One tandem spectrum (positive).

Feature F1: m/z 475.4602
97.1002  8 = C7H13+, 186.2223  17, 268.2995  72 = C18H38N+
269.3005  5, 353.3208  6, 475.4597  999 = precursor
ID: Best ion formula, uncertain: C29H60N2NaO+. This ion alone may not settle the call. Confidence 0.79. Retention 11.6 min.

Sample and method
Sample origin: Tunicata
Mass spectrometer: 6545 Q-TOF LC/MS
Preparation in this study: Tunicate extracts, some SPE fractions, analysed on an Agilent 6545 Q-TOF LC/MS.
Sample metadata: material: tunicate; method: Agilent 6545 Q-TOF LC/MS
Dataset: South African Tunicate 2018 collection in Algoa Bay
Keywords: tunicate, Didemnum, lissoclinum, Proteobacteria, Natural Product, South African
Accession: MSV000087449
